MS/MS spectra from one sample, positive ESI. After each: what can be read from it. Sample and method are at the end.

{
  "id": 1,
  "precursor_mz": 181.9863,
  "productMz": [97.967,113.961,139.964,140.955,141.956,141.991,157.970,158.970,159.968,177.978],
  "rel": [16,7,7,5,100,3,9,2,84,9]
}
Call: Reads as inorganic or metal-containing ion. Estimated probability 0.80. Retention time: 0.8 min.

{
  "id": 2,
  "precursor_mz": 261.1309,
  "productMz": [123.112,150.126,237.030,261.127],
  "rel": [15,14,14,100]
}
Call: Ion formula probably C10H22NaO6+. Another ion of the same compound would help confirm this. Retention time: 1.8 min.

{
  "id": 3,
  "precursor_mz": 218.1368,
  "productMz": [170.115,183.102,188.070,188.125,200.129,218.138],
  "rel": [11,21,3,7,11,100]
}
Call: Ion formula probably C10H20NO4+. Estimated probability 0.52. Retention time: 2.1 min.
Assigned peaks: 218.138: C10H20NO4+ precursor; 200.129: C10H18NO3+ (H2O lost); 183.102: C10H15O3+ (H2O + NH3 lost)

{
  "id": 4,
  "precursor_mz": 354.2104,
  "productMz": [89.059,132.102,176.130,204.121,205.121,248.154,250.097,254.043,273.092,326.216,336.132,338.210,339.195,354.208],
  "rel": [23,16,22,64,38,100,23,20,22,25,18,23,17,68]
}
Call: Ion formula C15H32NO8+; adduct and structure open. A better scan would help confirm this. Some main peaks are unassigned, so the spectrum may be mixed. Retention time: 2.3 min.

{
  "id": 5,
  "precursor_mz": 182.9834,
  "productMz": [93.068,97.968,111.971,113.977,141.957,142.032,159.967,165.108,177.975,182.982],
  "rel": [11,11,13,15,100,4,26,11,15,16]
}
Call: Reads as inorganic or metal-containing ion. Estimated probability 0.80. Retention time: 1.1 min.

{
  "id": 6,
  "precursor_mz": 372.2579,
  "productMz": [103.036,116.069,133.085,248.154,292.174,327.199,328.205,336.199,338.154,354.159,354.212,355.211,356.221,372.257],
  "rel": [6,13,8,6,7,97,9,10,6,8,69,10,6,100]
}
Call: Ion formula probably C16H38NO8+. This spectrum alone may not be enough to confirm it. Estimated probability 0.60. Retention time: 2.3 min.
Assigned peaks: 372.257: C16H38NO8+ precursor; 327.199: C14H31O8+ (C2H7N lost); 292.174: C13H26NO6+ (C3H12O2 lost); 133.085: C6H13O3+

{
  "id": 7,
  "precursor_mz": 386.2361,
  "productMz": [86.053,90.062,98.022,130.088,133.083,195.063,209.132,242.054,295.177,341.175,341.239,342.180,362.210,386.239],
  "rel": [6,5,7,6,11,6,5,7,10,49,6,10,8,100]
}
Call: Ion formula probably C20H33N3NaO3+. A better scan would help confirm this. Retention time: 2.4 min.

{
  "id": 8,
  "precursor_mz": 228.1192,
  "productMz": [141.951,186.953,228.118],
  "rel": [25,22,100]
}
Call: Ion formula probably C9H19NNaO4+. Another ion of the same compound would help confirm this. Retention time: 2.0 min.

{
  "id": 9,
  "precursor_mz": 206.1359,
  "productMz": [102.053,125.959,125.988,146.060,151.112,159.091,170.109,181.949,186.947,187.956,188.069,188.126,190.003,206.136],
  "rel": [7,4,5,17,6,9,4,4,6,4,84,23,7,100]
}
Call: Ion formula probably C9H20NO4+. Retention time: 1.3 min.

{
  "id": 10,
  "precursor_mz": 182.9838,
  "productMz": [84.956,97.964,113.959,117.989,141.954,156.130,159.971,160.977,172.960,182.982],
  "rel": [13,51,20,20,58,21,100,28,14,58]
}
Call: Reads as inorganic or metal-containing ion. Estimated probability 0.80. Retention time: 1.7 min.

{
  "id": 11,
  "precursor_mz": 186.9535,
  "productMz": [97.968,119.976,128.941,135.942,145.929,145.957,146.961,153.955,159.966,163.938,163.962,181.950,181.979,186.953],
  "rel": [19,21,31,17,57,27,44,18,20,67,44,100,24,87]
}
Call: Reads as inorganic or metal-containing ion. A better scan would help confirm this. Estimated probability 0.61. Retention time: 0.8 min.

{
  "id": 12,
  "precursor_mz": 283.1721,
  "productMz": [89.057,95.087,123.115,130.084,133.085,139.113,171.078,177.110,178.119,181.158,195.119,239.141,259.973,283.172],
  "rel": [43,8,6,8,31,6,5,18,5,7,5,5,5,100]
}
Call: Ion formula C12H27O7+; adduct and structure open. A better scan would help confirm this. Retention time: 2.1 min.

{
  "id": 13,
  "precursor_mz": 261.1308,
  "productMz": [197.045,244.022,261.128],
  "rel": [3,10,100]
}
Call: Ion formula probably C10H22NaO6+. Another ion of the same compound would help confirm this. Retention time: 1.8 min.

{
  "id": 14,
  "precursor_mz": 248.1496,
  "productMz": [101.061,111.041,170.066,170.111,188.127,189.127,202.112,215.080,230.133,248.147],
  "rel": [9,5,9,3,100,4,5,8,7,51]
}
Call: Likely formula C11H21NO5 ([M+H]+, ion C11H22NO5+). A better scan would help confirm this. Estimated probability 0.78. Retention time: 2.4 min.
Assigned peaks: 248.147: C11H22NO5+ precursor; 188.127: C9H18NO3+ (C2H4O2 lost); 101.061: C5H9O2+

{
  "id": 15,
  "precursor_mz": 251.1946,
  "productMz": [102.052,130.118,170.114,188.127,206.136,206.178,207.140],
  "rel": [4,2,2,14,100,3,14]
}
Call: Precursor loses C2H7N to 206.136. Candidate ion formulas, none certain: C11H27N2O4+ (50% of fragment height). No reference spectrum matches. Retention time: 1.0 min.

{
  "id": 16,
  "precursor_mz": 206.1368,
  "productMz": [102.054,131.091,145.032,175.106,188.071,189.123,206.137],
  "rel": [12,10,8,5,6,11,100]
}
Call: Ion formula C9H20NO4+; adduct and structure open. A better scan would help confirm this. Retention time: 1.8 min.

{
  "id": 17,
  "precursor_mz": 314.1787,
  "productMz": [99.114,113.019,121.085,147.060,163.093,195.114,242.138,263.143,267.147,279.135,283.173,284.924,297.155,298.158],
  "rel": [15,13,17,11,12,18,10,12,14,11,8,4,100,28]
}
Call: Ion formula C12H28NO8+; adduct and structure open. A better scan would help confirm this. Retention time: 2.1 min.

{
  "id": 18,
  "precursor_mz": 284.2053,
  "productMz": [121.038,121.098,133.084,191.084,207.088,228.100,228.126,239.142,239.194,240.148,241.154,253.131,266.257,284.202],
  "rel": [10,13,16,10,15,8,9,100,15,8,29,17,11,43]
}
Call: Ion formula C12H30NO6+; adduct and structure open. A better scan would help confirm this. Some main peaks are unassigned, so the spectrum may be mixed. Retention time: 1.8 min.

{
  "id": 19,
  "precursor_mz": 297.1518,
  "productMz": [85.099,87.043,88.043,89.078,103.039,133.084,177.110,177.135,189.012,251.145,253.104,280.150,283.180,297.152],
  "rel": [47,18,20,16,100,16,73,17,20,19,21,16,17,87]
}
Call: Precursor loses CH2O2 to 251.145. Low-mass fragments fit 87.043 C4H7O2+, 85.099 C6H13+. Candidate ion formulas, none certain: C12H25O8+ (49% of fragment height). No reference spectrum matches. Retention time: 2.2 min.

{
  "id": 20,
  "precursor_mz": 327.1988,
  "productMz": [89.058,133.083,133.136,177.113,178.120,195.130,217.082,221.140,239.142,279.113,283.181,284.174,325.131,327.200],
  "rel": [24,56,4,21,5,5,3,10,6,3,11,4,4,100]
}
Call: Ion formula C14H31O8+; adduct and structure open. A better scan would help confirm this. Retention time: 2.3 min.

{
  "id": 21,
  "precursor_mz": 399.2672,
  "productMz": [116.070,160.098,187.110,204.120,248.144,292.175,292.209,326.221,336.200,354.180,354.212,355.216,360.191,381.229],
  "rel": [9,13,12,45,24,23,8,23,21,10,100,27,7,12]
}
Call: Precursor loses C2H7N to 354.212. Low-mass fragments fit 116.070 C5H10NO2+. No confident formula. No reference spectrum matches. Retention time: 2.2 min.

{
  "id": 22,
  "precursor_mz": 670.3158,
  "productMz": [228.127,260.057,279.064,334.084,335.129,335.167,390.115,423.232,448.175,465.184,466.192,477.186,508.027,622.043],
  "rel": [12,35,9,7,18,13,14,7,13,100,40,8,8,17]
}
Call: Candidate ion formulas, none certain: C43H44NO6+ (76% of fragment height). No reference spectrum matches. Retention time: 1.0 min.

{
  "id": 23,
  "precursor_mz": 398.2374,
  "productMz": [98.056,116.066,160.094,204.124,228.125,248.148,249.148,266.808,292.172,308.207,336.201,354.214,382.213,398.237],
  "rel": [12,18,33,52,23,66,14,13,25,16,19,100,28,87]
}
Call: Likely formula C17H35NO9 ([M+H]+, ion C17H36NO9+). A better scan would help confirm this. Estimated probability 0.87. Retention time: 2.4 min.
Assigned peaks: 398.237: C17H36NO9+ precursor; 354.214: C15H32NO8+ (C2H4O lost); 336.201: C15H30NO7+ (C2H6O2 lost); 308.207: C14H30NO6+ (C3H6O3 lost); 249.148: C15H21O3+; 248.148: C11H22NO5+; 204.124: C9H18NO4+
Chance of each structure for C17H35NO9 [M+H]+: O=CN(CCOCCOCCOCCO)CCOCCOCCOCCO (in silico) 0.10; other 0.90

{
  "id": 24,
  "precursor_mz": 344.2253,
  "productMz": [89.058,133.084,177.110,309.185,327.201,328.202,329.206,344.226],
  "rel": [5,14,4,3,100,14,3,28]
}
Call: heptaethylene glycol, OCCOCCOCCOCCOCCOCCOCCO; C14H30O8, [M+NH4]+. No standard was run. A better scan would help confirm this. Estimated probability 0.91. Retention time: 2.3 min.
Assigned peaks: 344.226: C14H34NO8+ precursor; 327.201: C14H31O8+ (NH3 lost); 89.058: C4H9O2+ (*CCOCCO)
Chance of each structure for C14H30O8 [M+NH4]+: heptaethylene glycol, OCCOCCOCCOCCOCCOCCOCCO 0.91; other 0.09

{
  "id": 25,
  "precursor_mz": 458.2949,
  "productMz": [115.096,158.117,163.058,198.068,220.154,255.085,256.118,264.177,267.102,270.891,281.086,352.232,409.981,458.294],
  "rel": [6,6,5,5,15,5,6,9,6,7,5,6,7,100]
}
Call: Likely formula C20H43NO10 ([M+H]+, ion C20H44NO10+). A better scan would help confirm this. Estimated probability 0.74. Retention time: 2.2 min.
Assigned peaks: 458.294: C20H44NO10+ precursor; 352.232: C16H34NO7+; 264.177: C12H26NO5+; 220.154: C10H22NO4+; 163.058: C6H11O5+; 158.117: C8H16NO2+
Chance of each structure for C20H43NO10 [M+H]+: OCCOCCOCCOCCNCCOCCOCCOCCOCCOCCO 0.19; other 0.81

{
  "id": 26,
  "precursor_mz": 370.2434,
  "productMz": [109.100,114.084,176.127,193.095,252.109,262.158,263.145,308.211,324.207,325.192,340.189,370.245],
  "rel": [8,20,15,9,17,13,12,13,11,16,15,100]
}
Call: Ion formula probably C16H36NO8+. A better scan would help confirm this. Some main peaks are unassigned, so the spectrum may be mixed. Retention time: 1.9 min.

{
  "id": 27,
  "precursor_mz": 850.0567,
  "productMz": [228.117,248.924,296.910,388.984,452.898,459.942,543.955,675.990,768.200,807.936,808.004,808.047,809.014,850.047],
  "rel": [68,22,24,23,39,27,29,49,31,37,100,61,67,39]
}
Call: Precursor loses C2H2O to 808.047, C3H6 to 808.004. No confident formula. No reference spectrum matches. Retention time: 1.1 min.

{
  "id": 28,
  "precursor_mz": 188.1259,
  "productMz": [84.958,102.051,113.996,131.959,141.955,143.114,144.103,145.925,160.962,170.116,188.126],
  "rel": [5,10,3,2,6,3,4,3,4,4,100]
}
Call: Ion formula probably C9H18NO3+. A better scan would help confirm this. Retention time: 0.9 min.

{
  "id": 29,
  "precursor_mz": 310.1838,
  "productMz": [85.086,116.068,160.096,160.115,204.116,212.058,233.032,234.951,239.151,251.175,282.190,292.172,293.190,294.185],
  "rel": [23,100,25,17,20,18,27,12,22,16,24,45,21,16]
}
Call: Ion formula C13H28NO7+; adduct and structure open. A better scan would help confirm this. Retention time: 2.0 min.

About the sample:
Sample origin: Homo sapiens
Acquired on: maXis
Study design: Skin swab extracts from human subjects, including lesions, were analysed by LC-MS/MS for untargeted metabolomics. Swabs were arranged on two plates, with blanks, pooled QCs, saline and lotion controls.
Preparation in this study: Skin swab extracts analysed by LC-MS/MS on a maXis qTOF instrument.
Material: skin swab extract
Data set: skin swabs
